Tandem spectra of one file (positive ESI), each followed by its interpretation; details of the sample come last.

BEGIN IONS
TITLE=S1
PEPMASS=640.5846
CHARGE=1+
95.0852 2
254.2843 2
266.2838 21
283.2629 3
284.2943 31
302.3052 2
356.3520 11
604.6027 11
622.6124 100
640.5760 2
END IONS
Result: Composition C39H78NO5+; not identified further. Much of the strong signal is not assigned to this ion. tR 3807 s.

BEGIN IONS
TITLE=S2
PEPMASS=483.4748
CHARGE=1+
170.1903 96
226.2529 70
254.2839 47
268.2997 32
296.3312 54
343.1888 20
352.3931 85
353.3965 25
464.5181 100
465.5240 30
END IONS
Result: Tentative composition C31H63O3+. This scan alone may not settle the call. tR 3761 s.

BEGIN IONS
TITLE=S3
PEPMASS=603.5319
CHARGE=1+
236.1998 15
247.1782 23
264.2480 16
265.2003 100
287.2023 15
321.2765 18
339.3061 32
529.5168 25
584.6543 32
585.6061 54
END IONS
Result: Tentative composition C39H71O4+. Much of the strong signal is not assigned to this ion. tR 3705 s.

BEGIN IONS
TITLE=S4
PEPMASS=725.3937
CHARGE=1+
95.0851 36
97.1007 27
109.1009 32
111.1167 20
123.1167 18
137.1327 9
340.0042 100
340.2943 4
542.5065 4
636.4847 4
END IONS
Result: Fragments with one fitting formula: 137.1327 C10H17+, 123.1167 C9H15+, 111.1167 C8H15+, 109.1009 C8H13+, 97.1007 C7H13+, 95.0851 C7H11+. No confident formula. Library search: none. tR 3744 s.

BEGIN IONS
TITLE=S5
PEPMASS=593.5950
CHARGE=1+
309.3267 28 C20H41N2+
310.3101 100 C20H40NO+
311.3135 5
327.3368 49 C20H43N2O+
328.3405 2
593.5983 3 C38H77N2O2+ (precursor)
END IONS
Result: [M+H]+ of C38H76N2O2; probably CCCCCCCCCCCCCCCCCC(=O)NCCNC(=O)CCCCCCCCCCCCCCCCC or a near isomer. Likely class: Fatty Acyls. Confidence 0.75. tR 3763 s.
Structure candidates for C38H76N2O2 [M+H]+, most likely first: CCCCCCCCCCCCCCCCCC(=O)NCCNC(=O)CCCCCCCCCCCCCCCCC (0.75); not listed (0.25)

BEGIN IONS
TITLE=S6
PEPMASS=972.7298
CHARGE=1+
264.2344 6
384.4068 4
618.6664 8
630.6918 100 C44H88N+
631.3622 2
632.6957 10
648.6822 84
792.6895 6 C45H94NO9+
810.6796 39 C48H92NO8+
END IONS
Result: C54H102NO13+; most likely C54H101NO13 as [M+H]+. No structure assigned. Likely class: Sphingolipids. This scan alone may not settle the call. Confidence 0.92. tR 3697 s.

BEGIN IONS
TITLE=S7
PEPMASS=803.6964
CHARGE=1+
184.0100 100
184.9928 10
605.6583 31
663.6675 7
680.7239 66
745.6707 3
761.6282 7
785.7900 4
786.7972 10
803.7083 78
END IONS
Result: Composition C46H96N2O6P+; not identified further. This scan alone may not settle the call. tR 3795 s.

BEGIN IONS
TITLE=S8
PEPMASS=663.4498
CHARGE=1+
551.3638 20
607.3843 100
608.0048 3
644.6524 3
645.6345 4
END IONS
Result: Composition C42H64O4P+; not identified further. This scan alone may not settle the call. Much of the strong signal is not assigned to this ion. tR 3838 s.

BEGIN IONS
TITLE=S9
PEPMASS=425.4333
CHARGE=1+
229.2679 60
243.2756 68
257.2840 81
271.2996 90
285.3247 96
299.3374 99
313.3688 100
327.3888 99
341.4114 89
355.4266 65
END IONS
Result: Tentative composition C28H57O2+. Much of the strong signal is not assigned to this ion. tR 3827 s.

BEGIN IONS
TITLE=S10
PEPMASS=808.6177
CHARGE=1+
361.2710 18
420.3587 4 C23H51NO3P+
448.3669 100
667.6584 3
749.5551 3
764.6184 10
765.6136 6 C46H86O6P+ (HNCO lost)
790.6002 12
END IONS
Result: Tentative composition C47H87NO7P+. Confidence 0.71. tR 3804 s.

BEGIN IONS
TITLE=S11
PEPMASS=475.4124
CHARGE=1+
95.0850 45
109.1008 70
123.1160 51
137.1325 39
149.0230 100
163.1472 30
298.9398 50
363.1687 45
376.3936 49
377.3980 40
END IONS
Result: Tentative composition C31H55O3+. This scan alone may not settle the call. tR 3743 s.

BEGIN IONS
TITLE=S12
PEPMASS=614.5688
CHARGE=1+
171.1979 8
264.2683 100 C18H34N+
292.2992 42 C20H38N+
313.2758 12 C22H35N+•
338.9630 8
341.3045 13 C21H41O3+
357.0752 8
456.7065 8
507.3609 9
551.5986 13
END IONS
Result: Composition C37H76NO5+; not identified further. This scan alone may not settle the call. Confidence 0.93. tR 3796 s.

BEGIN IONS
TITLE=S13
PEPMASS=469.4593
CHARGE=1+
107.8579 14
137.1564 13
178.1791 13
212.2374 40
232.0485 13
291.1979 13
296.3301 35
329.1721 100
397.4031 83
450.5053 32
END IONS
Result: Tentative composition C30H61O3+. This scan alone may not settle the call. tR 3677 s.

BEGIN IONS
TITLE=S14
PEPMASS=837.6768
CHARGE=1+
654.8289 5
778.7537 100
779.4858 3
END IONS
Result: Composition C47H95N2NaO6P+; not identified further. This scan alone may not settle the call. Much of the strong signal is not assigned to this ion. tR 3703 s.

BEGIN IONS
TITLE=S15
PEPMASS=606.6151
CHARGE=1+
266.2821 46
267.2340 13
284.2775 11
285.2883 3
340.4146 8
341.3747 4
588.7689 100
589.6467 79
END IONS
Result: Composition C40H80NO2+; not identified further. This scan alone may not settle the call. Much of the strong signal is not assigned to this ion. tR 3846 s.

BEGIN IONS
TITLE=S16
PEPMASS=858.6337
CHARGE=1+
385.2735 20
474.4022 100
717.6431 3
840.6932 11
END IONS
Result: Tentative composition C51H89NO7P+. This scan alone may not settle the call. tR 3769 s.

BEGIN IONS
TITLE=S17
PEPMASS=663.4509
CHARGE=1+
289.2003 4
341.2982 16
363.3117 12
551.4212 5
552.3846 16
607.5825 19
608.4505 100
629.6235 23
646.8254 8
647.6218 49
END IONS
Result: Composition C42H64O4P+; not identified further. This scan alone may not settle the call. Much of the strong signal is not assigned to this ion. tR 3754 s.

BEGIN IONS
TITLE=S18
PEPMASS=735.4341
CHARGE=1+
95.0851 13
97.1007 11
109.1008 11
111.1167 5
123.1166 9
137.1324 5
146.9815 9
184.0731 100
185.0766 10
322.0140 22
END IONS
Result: Fragments with one fitting formula: 123.1166 C9H15+, 111.1167 C8H15+, 109.1008 C8H13+, 97.1007 C7H13+, 95.0851 C7H11+. No confident formula. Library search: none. tR 3674 s.

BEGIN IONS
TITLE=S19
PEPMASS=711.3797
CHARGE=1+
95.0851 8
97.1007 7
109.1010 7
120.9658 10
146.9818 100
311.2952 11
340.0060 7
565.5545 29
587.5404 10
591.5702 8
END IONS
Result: Fragments with one fitting formula: 109.1010 C8H13+, 97.1007 C7H13+, 95.0851 C7H11+. No confident formula. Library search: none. tR 3668 s.

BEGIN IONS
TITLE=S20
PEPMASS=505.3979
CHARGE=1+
95.0853 82 C7H11+
97.1007 48 C7H13+
109.1011 66 C8H13+
111.1168 45 C8H15+
123.1167 100 C9H15+
137.1322 47 C10H17+
149.1330 24 C11H17+
151.1491 38
163.1476 27 C12H19+
455.4630 50
END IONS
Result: Tentative composition C30H53N2O4+. This scan alone may not settle the call. Confidence 0.68. tR 3781 s.

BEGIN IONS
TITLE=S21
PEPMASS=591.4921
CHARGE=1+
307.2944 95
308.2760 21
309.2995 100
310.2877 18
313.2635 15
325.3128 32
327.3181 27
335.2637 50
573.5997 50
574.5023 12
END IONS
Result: Composition C35H68NaO5+; not identified further. This scan alone may not settle the call. tR 3665 s.

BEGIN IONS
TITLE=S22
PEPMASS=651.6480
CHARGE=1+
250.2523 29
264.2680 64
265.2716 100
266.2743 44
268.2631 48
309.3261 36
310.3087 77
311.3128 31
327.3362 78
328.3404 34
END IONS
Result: Likely inorganic or metal-containing ion. This scan alone may not settle the call. Confidence 0.78. tR 3765 s.

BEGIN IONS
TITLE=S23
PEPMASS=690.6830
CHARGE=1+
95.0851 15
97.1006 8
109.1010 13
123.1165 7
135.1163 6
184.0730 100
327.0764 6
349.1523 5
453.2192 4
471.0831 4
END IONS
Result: Fragments with one fitting formula: 135.1163 C10H15+, 123.1165 C9H15+, 109.1010 C8H13+, 97.1006 C7H13+, 95.0851 C7H11+. No confident formula. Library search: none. tR 3847 s.

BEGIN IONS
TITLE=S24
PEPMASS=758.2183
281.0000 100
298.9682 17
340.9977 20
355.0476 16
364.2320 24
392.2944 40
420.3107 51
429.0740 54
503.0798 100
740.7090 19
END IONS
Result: Likely siloxane background ion. This scan alone may not settle the call. Confidence 0.93. tR 3825 s.

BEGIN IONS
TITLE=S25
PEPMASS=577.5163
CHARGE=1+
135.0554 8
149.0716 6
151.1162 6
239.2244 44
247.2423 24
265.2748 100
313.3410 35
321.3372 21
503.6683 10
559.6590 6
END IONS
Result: Tentative composition C37H69O4+. This scan alone may not settle the call. tR 3678 s.

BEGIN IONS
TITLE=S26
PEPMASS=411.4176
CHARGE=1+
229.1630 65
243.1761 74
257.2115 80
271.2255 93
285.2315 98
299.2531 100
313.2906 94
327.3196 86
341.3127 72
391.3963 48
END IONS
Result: Tentative composition C27H55O2+. This scan alone may not settle the call. Much of the strong signal is not assigned to this ion. tR 3760 s.

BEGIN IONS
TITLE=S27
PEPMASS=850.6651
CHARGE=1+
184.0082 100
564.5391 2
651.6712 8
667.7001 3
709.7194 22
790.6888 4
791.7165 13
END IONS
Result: Tentative composition C50H93NO7P+. This scan alone may not settle the call. tR 3683 s.

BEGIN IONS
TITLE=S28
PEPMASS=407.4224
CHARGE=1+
95.0851 100 C7H11+
97.1007 60 C7H13+
99.0801 7 C6H11O+
109.1009 65 C8H13+
111.1165 31 C8H15+
123.1166 29 C9H15+
125.1321 6 C9H17+
137.1324 12 C10H17+
308.3305 7
388.4017 6
END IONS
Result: C28H55O+; most likely C28H54O as [M+H]+. No structure assigned. Confidence 0.85. tR 3832 s.

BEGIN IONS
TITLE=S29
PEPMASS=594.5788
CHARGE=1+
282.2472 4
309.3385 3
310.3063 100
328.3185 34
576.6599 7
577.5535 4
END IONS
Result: Tentative composition C38H76NO3+. Much of the strong signal is not assigned to this ion. tR 3835 s.

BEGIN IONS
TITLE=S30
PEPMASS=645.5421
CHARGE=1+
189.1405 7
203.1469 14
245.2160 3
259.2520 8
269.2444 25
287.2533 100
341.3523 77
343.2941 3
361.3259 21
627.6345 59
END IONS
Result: Composition C41H73O5+; not identified further. This scan alone may not settle the call. Much of the strong signal is not assigned to this ion. tR 3710 s.

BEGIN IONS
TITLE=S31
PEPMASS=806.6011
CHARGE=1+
359.2894 6
387.3038 31 C29H39+
420.3608 100
446.3833 12
448.3943 31 C32H50N+
607.6437 6
665.6949 8
762.6368 32
763.6182 16
788.6815 16
END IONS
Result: Composition C47H85NO7P+; not identified further. Likely class: Glycerophospholipids. This scan alone may not settle the call. Confidence 0.97. tR 3726 s.

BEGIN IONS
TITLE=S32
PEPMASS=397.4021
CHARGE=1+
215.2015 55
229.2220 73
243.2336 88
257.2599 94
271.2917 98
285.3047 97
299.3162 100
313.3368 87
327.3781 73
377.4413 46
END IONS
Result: Tentative composition C26H53O2+. Much of the strong signal is not assigned to this ion. tR 3676 s.

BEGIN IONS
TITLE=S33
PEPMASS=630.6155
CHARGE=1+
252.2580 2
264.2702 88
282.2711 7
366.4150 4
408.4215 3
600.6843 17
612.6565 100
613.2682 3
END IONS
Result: Tentative composition C42H80NO2+. Another ion of the same compound would help confirm this. Much of the strong signal is not assigned to this ion. tR 3826 s.

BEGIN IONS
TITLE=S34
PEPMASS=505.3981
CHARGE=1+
95.0849 77 C7H11+
97.1011 78 C7H13+
109.1011 100 C8H13+
111.1172 38 C8H15+
121.1015 37 C9H13+
123.1164 87 C9H15+
137.1329 54 C10H17+
151.1485 34 C11H19+
240.2677 74 C16H34N+
455.4610 83
END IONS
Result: Tentative composition C30H53N2O4+. This scan alone may not settle the call. Confidence 0.73. tR 3719 s.

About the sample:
Source: Homo sapiens
Mass spectrometer: LTQ Orbitrap Velos
Sample metadata: time: 7 hours; treatment: icMERS-CoV infection; material: Calu-3 2B4 cells; method: lipidomics, positive mode
Title: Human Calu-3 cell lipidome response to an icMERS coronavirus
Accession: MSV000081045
